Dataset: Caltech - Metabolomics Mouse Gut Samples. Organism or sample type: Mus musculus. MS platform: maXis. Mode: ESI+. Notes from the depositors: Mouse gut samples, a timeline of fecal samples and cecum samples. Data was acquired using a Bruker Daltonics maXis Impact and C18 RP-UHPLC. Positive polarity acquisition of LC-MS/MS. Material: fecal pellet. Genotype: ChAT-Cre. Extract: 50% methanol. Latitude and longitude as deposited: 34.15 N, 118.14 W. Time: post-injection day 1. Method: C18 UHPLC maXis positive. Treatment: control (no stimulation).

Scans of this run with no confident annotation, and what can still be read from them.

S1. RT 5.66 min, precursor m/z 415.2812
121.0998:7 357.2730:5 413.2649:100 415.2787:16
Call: The ion is C24H40NaO4+. A better scan would help confirm this.

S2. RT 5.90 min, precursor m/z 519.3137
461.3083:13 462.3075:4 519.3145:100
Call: [M+Na]+ of C24H48O10; best candidate, uncertain: CCCCCCCCOCCOCCOCCOCCOCCOCCOCCOCC(=O)O. Likely class: Carboxylic acids and derivatives. Confidence 0.60.
Ranked candidates for C24H48O10 [M+Na]+: CCCCCCCCOCCOCCOCCOCCOCCOCCOCCOCC(=O)O 60% | other 40%

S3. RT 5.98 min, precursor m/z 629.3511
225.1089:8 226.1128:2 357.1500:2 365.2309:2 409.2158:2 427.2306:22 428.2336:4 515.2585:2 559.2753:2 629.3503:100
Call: Tentative composition C30H54NaO12+. Confidence 0.76.
Annotated peaks: 629.3503: C30H54NaO12+ (precursor) | 427.2306: C22H35O8+ | 409.2158: C20H34NaO7+ | 365.2309: C21H33O5+ | 225.1089: C10H18NaO4+

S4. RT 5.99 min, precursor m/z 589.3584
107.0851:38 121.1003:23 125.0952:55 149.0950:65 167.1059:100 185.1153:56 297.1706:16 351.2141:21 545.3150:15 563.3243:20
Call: By mass alone: 121.1003 C9H13+, 107.0851 C8H11+.

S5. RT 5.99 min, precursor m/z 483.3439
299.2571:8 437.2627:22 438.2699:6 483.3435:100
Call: The ion is C29H48NaO4+. This ion alone may not settle the call.

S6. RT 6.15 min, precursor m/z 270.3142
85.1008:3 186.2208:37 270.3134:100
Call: The ion is C18H40N+. Likely class: Organonitrogen compounds. Confidence 1.00.
Annotated peaks: 270.3134: C18H40N+ (precursor) | 186.2208: C12H28N+ loss of C6H12 | 85.1008: C6H13+ loss of C12H27N

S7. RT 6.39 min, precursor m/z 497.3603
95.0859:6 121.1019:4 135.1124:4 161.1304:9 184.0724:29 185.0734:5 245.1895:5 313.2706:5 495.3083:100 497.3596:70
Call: Tentative composition C32H49O4+. The call may need more than this one scan.

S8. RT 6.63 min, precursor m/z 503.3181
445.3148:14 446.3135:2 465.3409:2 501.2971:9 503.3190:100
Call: Tentative composition C24H48NaO9+. A better scan would help confirm this.

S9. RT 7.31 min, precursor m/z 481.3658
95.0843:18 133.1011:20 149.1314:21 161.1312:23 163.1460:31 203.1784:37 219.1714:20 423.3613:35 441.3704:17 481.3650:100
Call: Ion C30H50NaO3+, likely [M+Na]+ of C30H50O3; structure open. A better scan would help confirm this. Confidence 0.78.
Annotated peaks: 481.3650: C30H50NaO3+ (precursor) | 423.3613: C30H47O+ loss of H3NaO2 | 203.1784: C15H23+ | 163.1460: C12H19+ | 161.1312: C12H17+ | 149.1314: C11H17+ | 133.1011: C10H13+ | 95.0843: C7H11+

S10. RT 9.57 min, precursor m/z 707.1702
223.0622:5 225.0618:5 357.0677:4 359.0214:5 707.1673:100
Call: Reads as siloxane background ion. A better scan would help confirm this. Confidence 0.93.

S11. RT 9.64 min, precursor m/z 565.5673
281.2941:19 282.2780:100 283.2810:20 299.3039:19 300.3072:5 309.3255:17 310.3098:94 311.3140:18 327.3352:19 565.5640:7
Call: [M+H]+ of C36H72N2O2; probably N-[2-(hexadecanoylamino)ethyl]octadecanamide, CCCCCCCCCCCCCCCCCC(=O)NCCNC(=O)CCCCCCCCCCCCCCC or a near isomer. Likely class: Fatty Acyls. Confidence 0.73.
Ranked candidates for C36H72N2O2 [M+H]+: N-[2-(hexadecanoylamino)ethyl]octadecanamide, CCCCCCCCCCCCCCCCCC(=O)NCCNC(=O)CCCCCCCCCCCCCCC 73% | other 27%
Annotated peaks: 565.5640: C36H73N2O2+ (precursor) | 327.3352: C20H43N2O+ | 310.3098: C20H40NO+ | 309.3255: C20H41N2+ | 299.3039: C18H39N2O+ | 282.2780: C18H36NO+ | 281.2941: C18H37N2+

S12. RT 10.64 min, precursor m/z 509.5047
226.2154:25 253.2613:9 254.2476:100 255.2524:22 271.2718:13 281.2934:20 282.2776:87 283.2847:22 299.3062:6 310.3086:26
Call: Tentatively N-[2-(tetradecanoylamino)ethyl]hexadecanamide, CCCCCCCCCCCCCCCC(=O)NCCNC(=O)CCCCCCCCCCCCC or a related isomer (C32H64N2O2, [M+H]+). Likely class: Fatty Acyls. Confidence 0.50.
Ranked candidates for C32H64N2O2 [M+H]+: N-[2-(tetradecanoylamino)ethyl]hexadecanamide, CCCCCCCCCCCCCCCC(=O)NCCNC(=O)CCCCCCCCCCCCC 50% | other 50%
Annotated peaks: 310.3086: C20H40NO+ loss of C12H25NO | 282.2776: C18H36NO+ | 281.2934: C18H37N2+ | 271.2718: C16H35N2O+ | 254.2476: C16H32NO+ | 253.2613: C16H33N2+ | 226.2154: C14H28NO+

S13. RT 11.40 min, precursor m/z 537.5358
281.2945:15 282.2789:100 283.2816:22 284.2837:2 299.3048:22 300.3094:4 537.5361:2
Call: Tentatively N-[2-(hexadecanoylamino)ethyl]hexadecanamide, CCCCCCCCCCCCCCCC(=O)NCCNC(=O)CCCCCCCCCCCCCCC or a related isomer (C34H68N2O2, [M+H]+). Likely class: Fatty Acyls. Confidence 0.68.
Ranked candidates for C34H68N2O2 [M+H]+: N-[2-(hexadecanoylamino)ethyl]hexadecanamide, CCCCCCCCCCCCCCCC(=O)NCCNC(=O)CCCCCCCCCCCCCCC 68% | other 32%
Annotated peaks: 537.5361: C34H69N2O2+ (precursor) | 299.3048: C18H39N2O+ | 282.2789: C18H36NO+ | 281.2945: C18H37N2+

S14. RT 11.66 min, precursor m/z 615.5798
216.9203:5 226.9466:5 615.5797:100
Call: Reads as inorganic or metal-containing ion. A better scan would help confirm this. Confidence 0.78.

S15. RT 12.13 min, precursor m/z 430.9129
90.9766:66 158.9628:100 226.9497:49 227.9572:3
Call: Reads as inorganic or metal-containing ion. Confidence 0.80.
